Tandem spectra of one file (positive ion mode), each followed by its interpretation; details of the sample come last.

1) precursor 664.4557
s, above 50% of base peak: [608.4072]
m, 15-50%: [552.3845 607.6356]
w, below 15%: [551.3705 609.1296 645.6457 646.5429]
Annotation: Best ion formula, uncertain: C42H64O4P+. What was isolated is the M+1 isotope of that ion. Retention 713 s.

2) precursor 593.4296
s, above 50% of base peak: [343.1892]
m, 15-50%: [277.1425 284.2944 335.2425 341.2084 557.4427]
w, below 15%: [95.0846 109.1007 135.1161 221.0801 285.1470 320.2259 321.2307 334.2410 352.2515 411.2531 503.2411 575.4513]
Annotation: Fragments with one fitting formula: 135.1161 C10H15+, 109.1007 C8H13+, 95.0846 C7H11+. Retention 714 s.

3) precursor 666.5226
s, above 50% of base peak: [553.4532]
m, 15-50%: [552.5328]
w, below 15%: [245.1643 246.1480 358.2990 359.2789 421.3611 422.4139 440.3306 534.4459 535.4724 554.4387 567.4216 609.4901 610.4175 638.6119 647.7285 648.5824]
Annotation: Best ion formula, uncertain: C37H69N4O6+. What was isolated is the M+1 isotope of that ion. (p = 0.61). Retention 714 s.

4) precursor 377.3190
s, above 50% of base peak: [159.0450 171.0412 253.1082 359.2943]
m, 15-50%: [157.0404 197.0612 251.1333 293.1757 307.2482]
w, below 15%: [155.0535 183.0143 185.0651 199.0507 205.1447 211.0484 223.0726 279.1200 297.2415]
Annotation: Best ion formula, uncertain: C28H41+. A better scan would help confirm this. Much of the strong signal is not assigned to this ion. Retention 720 s.

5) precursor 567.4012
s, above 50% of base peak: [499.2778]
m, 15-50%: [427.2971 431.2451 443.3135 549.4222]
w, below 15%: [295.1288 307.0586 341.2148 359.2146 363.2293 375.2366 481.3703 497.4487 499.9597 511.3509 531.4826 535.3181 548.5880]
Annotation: Best ion formula, uncertain: C36H55O5+. A better scan would help confirm this. Much of the strong signal is not assigned to this ion. Retention 745 s.

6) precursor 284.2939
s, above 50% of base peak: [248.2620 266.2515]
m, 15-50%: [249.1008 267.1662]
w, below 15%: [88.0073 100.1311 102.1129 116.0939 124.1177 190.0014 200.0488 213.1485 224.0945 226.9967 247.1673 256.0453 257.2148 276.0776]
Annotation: Best ion formula, uncertain: C18H38NO+. Much of the strong signal is not assigned to this ion. Retention 741 s.

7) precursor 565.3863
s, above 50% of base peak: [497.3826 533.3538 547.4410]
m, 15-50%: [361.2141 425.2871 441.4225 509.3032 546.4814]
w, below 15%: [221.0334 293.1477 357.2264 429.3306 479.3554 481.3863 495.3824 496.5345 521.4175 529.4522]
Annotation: Best ion formula, uncertain: C36H53O5+. A better scan would help confirm this. Much of the strong signal is not assigned to this ion. Retention 737 s.

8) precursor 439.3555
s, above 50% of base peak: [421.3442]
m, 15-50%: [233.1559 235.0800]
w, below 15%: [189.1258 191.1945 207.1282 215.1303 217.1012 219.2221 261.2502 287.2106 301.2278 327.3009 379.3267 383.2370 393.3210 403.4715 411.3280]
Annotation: Losses from the precursor: H2O to 421.3442. Assigned ions: 421.3442 C30H45O+, 189.1258 C13H17O+. Best ion formula, uncertain: C30H47O2+. (p = 0.86). Retention 707 s.

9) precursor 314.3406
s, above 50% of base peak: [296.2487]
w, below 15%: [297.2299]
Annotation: Best ion formula, uncertain: C20H44NO+. A better scan would help confirm this. Much of the strong signal is not assigned to this ion. Retention 737 s.

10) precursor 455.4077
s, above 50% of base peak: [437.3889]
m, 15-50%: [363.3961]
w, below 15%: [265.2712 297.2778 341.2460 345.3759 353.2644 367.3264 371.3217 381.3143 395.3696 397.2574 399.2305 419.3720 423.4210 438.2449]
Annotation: Best ion formula, uncertain: C28H55O4+. A better scan would help confirm this. Much of the strong signal is not assigned to this ion. Retention 709 s.

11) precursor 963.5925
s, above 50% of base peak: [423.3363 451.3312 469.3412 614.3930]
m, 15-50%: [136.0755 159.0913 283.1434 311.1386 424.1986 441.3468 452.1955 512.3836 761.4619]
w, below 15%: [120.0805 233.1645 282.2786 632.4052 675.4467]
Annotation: Fragments with one fitting formula: 159.0913 C10H11N2+, 136.0755 C8H10NO+, 120.0805 C8H10N+. Often a marker: 159.0913 (tryptophan immonium), 136.0755 (tyrosine immonium); isomers are possible. Retention 722 s.

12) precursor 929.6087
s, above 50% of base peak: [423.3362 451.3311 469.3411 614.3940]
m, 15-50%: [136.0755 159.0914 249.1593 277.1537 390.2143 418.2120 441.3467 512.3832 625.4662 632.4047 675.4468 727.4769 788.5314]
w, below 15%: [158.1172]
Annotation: Fragments with one fitting formula: 159.0914 C10H11N2+, 158.1172 C8H16NO2+, 136.0755 C8H10NO+. Often a marker: 159.0914 (tryptophan immonium), 136.0755 (tyrosine immonium); isomers are possible. Retention 732 s.

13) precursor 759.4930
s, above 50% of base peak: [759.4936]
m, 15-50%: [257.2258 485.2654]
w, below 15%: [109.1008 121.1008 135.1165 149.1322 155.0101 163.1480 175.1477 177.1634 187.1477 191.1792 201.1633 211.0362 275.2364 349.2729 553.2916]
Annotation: Fragments with one fitting formula: 149.1322 C11H17+, 135.1165 C10H15+, 109.1008 C8H13+. Tentative formulas, best first: C44H72O8P+ (100% of fragment height). Retention 737 s.

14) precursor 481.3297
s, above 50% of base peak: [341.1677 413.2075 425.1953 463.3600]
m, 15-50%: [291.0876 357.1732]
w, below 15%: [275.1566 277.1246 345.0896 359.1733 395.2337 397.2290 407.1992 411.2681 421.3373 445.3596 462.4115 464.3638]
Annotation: Best ion formula, uncertain: C31H45O4+. A better scan would help confirm this. Much of the strong signal is not assigned to this ion. Retention 745 s.

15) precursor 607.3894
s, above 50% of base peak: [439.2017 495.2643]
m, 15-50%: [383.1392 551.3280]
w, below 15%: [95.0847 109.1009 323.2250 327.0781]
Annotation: Losses from the precursor: C4H8 to 551.3280. C38H56O4P+; most likely C38H55O4P as [M+H]+. No structure assigned. Likely class: Organic phosphoric acids and derivatives. (p = 0.88). Retention 713 s.
Possible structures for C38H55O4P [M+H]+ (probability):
  16% CC(C)(C)c1ccc(OP(=O)(Oc2ccc(C(C)(C)C)cc2C(C)(C)C)Oc2ccc(C(C)(C)C)cc2C(C)(C)C)cc1 (in silico)
  4% (2-tert-butylphenyl) bis(2,4-ditert-butylphenyl) phosphate, CC(C)(C)c1ccc(OP(=O)(Oc2ccccc2C(C)(C)C)Oc2ccc(C(C)(C)C)cc2C(C)(C)C)c(C(C)(C)C)c1
  80% other

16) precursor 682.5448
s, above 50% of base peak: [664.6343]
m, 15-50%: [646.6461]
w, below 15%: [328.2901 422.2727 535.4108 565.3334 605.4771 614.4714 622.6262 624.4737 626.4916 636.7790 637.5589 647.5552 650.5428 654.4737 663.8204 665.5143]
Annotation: Best ion formula, uncertain: C37H72N5O6+. This ion alone may not settle the call. Much of the strong signal is not assigned to this ion. Retention 711 s.

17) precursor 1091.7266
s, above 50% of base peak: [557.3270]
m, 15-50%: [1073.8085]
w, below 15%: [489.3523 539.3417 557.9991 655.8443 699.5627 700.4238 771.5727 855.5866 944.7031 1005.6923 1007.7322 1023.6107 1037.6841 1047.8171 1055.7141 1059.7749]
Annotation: Best ion formula, uncertain: C70H100NaO8+. This ion alone may not settle the call. Retention 719 s.

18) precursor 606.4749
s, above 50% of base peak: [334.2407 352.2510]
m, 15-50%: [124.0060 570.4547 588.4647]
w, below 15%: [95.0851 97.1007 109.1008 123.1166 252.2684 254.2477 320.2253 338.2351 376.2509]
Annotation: Losses from the precursor: H2O to 588.4647, 2 H2O to 570.4547. C33H68NO6S+; most likely C33H67NO6S as [M+H]+. No structure assigned. (p = 0.85). Retention 749 s.
Possible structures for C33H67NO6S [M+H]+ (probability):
  7% CC(C)CCCCCCCCCCCC(O)C(=O)NC(CS(=O)(=O)O)C(O)CCCCCCCCCCCC(C)C (in silico)
  4% CCCCCCCCCCCCCCC(O)C(=O)NC(CS(=O)(=O)O)C(O)CCCCCCCCCCCCCC
  89% other

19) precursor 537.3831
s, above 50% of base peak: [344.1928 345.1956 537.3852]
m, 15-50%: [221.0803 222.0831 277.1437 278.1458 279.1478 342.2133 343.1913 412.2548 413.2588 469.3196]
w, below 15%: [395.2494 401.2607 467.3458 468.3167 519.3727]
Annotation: Losses from the precursor: H2O to 519.3727, C5H8 to 469.3196. Best ion formula, uncertain: C35H51O4+. What was isolated is the M+2 isotope of that ion. Retention 725 s.

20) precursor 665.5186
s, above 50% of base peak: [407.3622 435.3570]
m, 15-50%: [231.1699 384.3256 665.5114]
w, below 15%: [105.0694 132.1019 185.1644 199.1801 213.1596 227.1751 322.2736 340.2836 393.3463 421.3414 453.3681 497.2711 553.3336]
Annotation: Fragments: 435.3570 C26H47N2O3+, 407.3622 C25H47N2O2+, 384.3256 C26H42NO+, 231.1699 C11H23N2O3+, 199.1801 C11H23N2O+, 185.1644 C10H21N2O+. C37H69N4O6+; most likely C37H68N4O6 as [M+H]+. No structure assigned. (p = 0.86). Retention 743 s.

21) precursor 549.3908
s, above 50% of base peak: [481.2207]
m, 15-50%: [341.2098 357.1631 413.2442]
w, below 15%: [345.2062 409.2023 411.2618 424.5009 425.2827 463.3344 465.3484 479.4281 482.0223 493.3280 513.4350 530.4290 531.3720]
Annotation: Best ion formula, uncertain: C36H53O4+. A better scan would help confirm this. Much of the strong signal is not assigned to this ion. Retention 711 s.

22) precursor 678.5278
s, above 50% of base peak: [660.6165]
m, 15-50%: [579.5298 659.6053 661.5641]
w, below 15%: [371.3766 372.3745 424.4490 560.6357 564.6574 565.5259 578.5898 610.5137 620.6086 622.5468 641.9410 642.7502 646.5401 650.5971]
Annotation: Reads as inorganic or metal-containing ion. (p = 0.65). Retention 741 s.

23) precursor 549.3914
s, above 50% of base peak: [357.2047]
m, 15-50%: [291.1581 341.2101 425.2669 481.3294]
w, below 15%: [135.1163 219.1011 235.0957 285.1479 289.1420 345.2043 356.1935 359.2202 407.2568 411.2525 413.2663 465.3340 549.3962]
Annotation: Losses from the precursor: C5H8 to 481.3294. Best ion formula, uncertain: C36H53O4+. Likely class: Prenol lipids. (p = 0.79). Retention 733 s.

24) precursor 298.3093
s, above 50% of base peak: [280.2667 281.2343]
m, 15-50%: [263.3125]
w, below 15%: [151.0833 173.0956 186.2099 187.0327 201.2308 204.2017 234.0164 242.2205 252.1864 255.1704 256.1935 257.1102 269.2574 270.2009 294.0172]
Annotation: Best ion formula, uncertain: C19H40NO+. Retention 745 s.

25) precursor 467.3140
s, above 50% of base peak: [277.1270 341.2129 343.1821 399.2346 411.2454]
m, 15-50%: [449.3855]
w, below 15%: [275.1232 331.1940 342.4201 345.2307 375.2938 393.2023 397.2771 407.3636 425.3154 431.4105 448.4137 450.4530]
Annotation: Best ion formula, uncertain: C30H43O4+. A better scan would help confirm this. Much of the strong signal is not assigned to this ion. Retention 733 s.

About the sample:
Source given for the study: soil microbial community
MS platform: LTQ Orbitrap Velos Pro
Preparation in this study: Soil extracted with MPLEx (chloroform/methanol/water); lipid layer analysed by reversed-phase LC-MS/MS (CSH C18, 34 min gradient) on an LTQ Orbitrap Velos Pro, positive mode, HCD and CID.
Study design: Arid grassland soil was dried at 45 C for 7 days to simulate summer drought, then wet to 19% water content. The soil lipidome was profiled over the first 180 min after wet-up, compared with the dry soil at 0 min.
Time: 90 min after wet-up
Method: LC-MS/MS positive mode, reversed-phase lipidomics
Material: arid grassland soil
Treatment: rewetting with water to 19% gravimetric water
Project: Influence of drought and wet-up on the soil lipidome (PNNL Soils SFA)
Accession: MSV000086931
